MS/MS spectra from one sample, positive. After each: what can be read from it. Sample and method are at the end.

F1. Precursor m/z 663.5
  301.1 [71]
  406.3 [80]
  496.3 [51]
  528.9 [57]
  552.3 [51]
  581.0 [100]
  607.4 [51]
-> Ion formula probably C42H64O4P+. This scan alone may not settle the call. Eluted at 14.5 min.

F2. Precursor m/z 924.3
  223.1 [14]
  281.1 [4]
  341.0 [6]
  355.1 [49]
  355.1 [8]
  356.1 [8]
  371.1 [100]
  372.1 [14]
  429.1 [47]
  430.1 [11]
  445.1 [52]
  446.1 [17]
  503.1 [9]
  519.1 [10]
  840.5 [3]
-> Likely siloxane background ion. Confidence 0.95. Eluted at 14.9 min.

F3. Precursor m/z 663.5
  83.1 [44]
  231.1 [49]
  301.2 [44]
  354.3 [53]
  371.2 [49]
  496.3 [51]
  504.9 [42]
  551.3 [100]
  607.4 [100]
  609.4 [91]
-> [M+H]+ of C42H63O4P; best candidate, uncertain: Tris(2,4-di-tert-butylphenyl)phosphate, CC(C)(C)c1ccc(OP(=O)(Oc2ccc(C(C)(C)C)cc2C(C)(C)C)Oc2ccc(C(C)(C)C)cc2C(C)(C)C)c(C(C)(C)C)c1. Eluted at 15.1 min.

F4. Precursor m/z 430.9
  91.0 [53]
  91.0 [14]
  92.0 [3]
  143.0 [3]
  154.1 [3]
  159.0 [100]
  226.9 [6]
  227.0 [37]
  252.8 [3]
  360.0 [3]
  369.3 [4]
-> Reads as salt cluster ion (C3H6O11S2F3Na4+). Confidence 0.92. Eluted at 16.5 min.

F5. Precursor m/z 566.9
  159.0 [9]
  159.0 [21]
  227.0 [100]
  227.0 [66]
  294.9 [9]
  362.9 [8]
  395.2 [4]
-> Likely inorganic or metal-containing ion. Confidence 0.80. Eluted at 16.5 min.

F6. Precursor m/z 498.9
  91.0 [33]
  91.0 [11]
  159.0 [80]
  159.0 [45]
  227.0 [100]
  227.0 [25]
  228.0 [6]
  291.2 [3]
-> Likely inorganic or metal-containing ion. Confidence 0.80. Eluted at 16.5 min.

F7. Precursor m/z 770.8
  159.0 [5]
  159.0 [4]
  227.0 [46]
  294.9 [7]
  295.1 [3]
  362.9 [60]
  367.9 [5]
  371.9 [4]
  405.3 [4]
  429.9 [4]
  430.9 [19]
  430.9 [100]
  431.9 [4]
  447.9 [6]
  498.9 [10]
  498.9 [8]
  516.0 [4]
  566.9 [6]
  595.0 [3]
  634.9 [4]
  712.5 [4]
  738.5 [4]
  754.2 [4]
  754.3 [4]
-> Reads as salt cluster ion (C11H7O18F6Na10+). Confidence 0.90. Eluted at 16.5 min.

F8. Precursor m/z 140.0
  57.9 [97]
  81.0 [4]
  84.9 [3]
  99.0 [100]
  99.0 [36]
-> Likely inorganic or metal-containing ion. Confidence 0.80. Eluted at 16.5 min.

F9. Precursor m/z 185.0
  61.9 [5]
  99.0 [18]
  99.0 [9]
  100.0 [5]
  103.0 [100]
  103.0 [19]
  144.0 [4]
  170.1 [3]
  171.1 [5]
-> Likely inorganic or metal-containing ion. Confidence 0.80. Eluted at 16.5 min.

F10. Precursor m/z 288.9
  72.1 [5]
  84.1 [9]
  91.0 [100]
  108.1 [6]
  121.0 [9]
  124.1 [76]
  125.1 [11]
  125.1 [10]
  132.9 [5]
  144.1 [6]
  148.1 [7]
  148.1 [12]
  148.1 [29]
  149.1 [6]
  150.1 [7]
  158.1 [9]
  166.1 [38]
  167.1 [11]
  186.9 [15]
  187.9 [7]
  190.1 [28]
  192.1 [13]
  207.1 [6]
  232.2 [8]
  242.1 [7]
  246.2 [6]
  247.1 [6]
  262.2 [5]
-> Likely inorganic or metal-containing ion. This scan alone may not settle the call. Confidence 0.59. Eluted at 16.5 min.

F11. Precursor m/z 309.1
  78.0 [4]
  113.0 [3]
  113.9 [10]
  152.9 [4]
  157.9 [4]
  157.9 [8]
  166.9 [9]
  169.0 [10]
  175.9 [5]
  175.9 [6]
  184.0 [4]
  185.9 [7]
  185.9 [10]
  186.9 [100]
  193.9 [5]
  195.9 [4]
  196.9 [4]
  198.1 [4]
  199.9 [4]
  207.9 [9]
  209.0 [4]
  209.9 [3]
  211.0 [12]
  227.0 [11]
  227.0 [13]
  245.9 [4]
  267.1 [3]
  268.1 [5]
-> Likely inorganic or metal-containing ion. Confidence 0.65. Eluted at 16.6 min.

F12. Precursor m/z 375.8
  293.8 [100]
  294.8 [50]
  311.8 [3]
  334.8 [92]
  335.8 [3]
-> Likely inorganic or metal-containing ion. Confidence 0.80. Eluted at 16.6 min.

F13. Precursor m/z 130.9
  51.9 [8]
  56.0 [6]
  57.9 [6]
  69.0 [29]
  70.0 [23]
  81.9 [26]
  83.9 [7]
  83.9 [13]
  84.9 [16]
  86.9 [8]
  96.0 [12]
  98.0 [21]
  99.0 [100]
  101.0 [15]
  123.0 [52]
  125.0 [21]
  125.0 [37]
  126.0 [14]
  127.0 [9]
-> Likely inorganic or metal-containing ion. Confidence 0.65. Eluted at 16.7 min.

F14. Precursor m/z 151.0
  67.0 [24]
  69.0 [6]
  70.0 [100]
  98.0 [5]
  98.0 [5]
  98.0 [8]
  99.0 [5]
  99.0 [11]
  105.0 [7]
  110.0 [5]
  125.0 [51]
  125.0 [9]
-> Likely inorganic or metal-containing ion. This scan alone may not settle the call. Confidence 0.78. Eluted at 16.7 min.

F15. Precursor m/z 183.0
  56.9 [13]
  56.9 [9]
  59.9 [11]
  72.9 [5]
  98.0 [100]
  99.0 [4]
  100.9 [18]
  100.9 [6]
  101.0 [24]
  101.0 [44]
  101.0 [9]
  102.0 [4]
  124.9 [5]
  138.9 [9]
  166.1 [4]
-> Likely inorganic or metal-containing ion. Confidence 0.80. Eluted at 16.7 min.

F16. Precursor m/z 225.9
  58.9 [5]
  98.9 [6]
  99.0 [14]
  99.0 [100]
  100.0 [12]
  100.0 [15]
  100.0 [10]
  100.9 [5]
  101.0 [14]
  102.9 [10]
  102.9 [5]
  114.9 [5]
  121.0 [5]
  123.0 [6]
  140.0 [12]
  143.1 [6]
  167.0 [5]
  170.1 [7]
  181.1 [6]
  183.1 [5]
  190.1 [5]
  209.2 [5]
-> Likely inorganic or metal-containing ion. Confidence 0.65. Eluted at 16.7 min.

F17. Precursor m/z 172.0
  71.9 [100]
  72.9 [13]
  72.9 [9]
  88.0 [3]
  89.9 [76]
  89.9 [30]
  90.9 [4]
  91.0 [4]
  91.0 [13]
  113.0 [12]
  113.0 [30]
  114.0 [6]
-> Likely inorganic or metal-containing ion. Confidence 0.80. Eluted at 16.7 min.

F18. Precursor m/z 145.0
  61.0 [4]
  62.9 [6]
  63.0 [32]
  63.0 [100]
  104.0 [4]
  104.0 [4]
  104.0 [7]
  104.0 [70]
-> Likely inorganic or metal-containing ion. This scan alone may not settle the call. Confidence 0.78. Eluted at 16.7 min.

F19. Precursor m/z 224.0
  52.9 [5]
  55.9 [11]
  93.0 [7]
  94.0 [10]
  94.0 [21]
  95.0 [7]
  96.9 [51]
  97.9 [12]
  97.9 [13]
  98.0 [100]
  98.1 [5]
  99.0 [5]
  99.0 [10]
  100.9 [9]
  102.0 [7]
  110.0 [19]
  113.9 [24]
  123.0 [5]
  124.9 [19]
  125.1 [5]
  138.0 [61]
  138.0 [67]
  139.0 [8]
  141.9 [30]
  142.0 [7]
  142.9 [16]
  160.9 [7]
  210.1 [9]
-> Likely inorganic or metal-containing ion. Confidence 0.65. Eluted at 16.8 min.

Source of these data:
Source given for the study: cover crops
Preparation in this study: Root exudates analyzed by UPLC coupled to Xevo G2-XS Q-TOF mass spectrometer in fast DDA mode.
Sample: material: root exudate
Project: CoverCrop RootExudates LCMS/MS DDA
Keywords: cover crops
